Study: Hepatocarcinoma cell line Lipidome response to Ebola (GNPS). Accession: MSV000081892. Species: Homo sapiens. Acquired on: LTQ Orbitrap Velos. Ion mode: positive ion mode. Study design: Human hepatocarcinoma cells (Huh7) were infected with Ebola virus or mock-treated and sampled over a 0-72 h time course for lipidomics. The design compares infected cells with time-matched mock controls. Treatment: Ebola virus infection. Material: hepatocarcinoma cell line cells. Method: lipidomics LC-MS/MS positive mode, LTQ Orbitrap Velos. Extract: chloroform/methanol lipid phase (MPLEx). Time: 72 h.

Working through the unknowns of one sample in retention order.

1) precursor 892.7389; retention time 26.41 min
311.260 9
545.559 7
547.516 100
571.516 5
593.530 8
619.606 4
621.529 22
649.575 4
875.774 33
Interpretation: Ion formula C57H98NO6+; adduct and structure open. This scan alone may not settle the call.

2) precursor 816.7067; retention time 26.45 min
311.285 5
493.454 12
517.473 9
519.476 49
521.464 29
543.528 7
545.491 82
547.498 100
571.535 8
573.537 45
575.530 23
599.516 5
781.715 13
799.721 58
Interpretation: Ion formula probably C51H94NO6+. Likely class: Glycerolipids. Confidence 0.80.
Fragment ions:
519.476: C34H63O3+
545.491: C36H65O3+
547.498: C35H65NO3+•
575.530: C37H69NO3+•

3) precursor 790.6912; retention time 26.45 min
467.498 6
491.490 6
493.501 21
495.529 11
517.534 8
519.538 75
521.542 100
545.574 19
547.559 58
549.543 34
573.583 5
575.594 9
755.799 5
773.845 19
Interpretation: Ion formula C49H92NO6+; adduct and structure open. This scan alone may not settle the call.

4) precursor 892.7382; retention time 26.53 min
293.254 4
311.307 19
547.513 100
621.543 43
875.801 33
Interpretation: Ion formula probably C57H98NO6+. This scan alone may not settle the call. Confidence 0.74.
Fragment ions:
547.513: C39H65N+•

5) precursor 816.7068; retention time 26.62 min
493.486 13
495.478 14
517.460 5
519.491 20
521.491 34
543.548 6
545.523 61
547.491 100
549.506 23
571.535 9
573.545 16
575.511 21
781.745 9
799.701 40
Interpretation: Ion formula probably C51H94NO6+.

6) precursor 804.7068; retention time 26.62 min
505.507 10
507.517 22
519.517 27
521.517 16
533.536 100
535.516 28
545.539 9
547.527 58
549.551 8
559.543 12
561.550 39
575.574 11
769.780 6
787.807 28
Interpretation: Ion formula probably C50H94NO6+.

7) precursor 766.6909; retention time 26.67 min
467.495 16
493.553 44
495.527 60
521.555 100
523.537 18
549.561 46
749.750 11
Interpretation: Ion formula probably C47H92NO6+. This scan alone may not settle the call.

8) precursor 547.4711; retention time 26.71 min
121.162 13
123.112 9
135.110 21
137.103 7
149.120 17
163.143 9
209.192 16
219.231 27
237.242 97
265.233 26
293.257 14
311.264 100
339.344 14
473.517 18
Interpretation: Ion formula probably C35H63O4+. Much of the strong signal is not assigned to this ion.

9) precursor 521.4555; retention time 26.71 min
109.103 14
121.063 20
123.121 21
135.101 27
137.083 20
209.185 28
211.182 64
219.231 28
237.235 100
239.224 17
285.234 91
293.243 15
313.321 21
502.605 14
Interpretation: Ion formula probably C33H61O4+. This scan alone may not settle the call. Much of the strong signal is not assigned to this ion.

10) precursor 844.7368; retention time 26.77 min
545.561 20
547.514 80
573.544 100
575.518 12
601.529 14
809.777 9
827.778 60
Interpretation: Ion formula C53H98NO6+; adduct and structure open. This scan alone may not settle the call.

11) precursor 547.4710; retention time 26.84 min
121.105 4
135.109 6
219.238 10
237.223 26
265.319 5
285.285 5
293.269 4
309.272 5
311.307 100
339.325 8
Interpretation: Ion formula probably C35H63O4+. Much of the strong signal is not assigned to this ion.

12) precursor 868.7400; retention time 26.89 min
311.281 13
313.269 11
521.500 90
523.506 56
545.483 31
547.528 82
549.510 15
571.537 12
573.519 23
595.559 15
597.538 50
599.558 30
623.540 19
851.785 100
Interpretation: Ion formula probably C55H98NO6+. This scan alone may not settle the call.

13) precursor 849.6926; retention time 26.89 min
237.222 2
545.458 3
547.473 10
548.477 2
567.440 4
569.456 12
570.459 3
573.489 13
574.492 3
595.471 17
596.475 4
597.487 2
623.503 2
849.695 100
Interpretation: Ion formula probably C53H94NaO6+.
Fragment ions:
237.222: C16H29O+
545.458: C35H61O4+
547.473: C35H63O4+
573.489: C37H65O4+
849.695: precursor

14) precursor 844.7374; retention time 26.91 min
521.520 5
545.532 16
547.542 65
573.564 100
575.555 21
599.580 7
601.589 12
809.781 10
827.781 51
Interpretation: Ion formula probably C53H98NO6+. This scan alone may not settle the call.

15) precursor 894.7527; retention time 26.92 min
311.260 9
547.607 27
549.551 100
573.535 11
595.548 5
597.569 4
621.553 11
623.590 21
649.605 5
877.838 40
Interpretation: Ion formula probably C57H100NO6+.

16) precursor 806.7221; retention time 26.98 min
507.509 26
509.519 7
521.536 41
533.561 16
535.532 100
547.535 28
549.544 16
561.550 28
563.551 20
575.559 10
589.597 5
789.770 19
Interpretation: Ion formula probably C50H96NO6+. This scan alone may not settle the call. Confidence 0.74.

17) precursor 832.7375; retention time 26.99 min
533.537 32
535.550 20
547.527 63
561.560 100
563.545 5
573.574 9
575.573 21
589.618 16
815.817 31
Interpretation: Ion formula C52H98NO6+; adduct and structure open. This scan alone may not settle the call.

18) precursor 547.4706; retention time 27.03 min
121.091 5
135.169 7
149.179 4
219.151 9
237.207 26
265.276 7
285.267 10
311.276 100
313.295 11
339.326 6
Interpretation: Ion formula C35H63O4+; adduct and structure open. This scan alone may not settle the call. Much of the strong signal is not assigned to this ion.

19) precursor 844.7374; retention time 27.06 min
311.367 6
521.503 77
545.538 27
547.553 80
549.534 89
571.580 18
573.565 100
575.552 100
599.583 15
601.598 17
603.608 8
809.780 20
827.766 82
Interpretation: Ion formula probably C53H98NO6+.

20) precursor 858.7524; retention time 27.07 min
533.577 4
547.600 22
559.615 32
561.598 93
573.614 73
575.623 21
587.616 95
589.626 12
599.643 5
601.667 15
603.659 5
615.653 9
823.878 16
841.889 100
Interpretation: Ion formula probably C54H100NO6+.

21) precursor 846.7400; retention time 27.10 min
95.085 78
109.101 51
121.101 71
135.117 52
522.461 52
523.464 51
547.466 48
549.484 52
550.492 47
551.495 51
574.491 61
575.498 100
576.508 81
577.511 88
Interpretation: Small ions: 135.117 C10H15+, 121.101 C9H13+, 109.101 C8H13+, 95.085 C7H11+.

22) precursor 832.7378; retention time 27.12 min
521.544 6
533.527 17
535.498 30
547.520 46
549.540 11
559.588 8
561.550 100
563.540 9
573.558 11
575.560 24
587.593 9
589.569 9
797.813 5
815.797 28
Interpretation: Ion formula probably C52H98NO6+. This scan alone may not settle the call.

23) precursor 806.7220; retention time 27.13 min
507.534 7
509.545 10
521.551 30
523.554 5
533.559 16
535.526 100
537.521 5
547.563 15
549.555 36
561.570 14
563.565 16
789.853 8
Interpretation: Ion formula C50H96NO6+; adduct and structure open. This scan alone may not settle the call.

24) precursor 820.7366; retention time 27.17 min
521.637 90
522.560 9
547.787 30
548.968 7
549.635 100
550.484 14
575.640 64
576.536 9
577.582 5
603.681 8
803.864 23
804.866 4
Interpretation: Ion formula probably C51H98NO6+. This scan alone may not settle the call.

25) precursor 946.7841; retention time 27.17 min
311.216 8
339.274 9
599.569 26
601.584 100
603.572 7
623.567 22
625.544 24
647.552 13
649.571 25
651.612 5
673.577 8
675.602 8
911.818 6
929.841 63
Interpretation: Ion formula probably C61H104NO6+.

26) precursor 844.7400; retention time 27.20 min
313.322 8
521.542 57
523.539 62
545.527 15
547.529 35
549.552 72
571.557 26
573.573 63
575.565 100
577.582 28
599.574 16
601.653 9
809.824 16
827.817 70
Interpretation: Ion formula probably C53H98NO6+. This scan alone may not settle the call.

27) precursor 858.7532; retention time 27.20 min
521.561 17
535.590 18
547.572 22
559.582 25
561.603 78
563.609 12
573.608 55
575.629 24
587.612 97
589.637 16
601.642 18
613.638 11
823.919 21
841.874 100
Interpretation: Ion formula probably C54H100NO6+.

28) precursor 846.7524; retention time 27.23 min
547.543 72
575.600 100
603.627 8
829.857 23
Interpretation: Ion formula C53H100NO6+; adduct and structure open. Likely class: Glycerolipids. This scan alone may not settle the call. Confidence 0.98.

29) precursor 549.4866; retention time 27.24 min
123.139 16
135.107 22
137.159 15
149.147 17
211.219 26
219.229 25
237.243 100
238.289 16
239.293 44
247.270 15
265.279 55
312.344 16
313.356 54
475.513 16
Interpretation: Ion formula probably C35H65O4+. This scan alone may not settle the call. Much of the strong signal is not assigned to this ion.
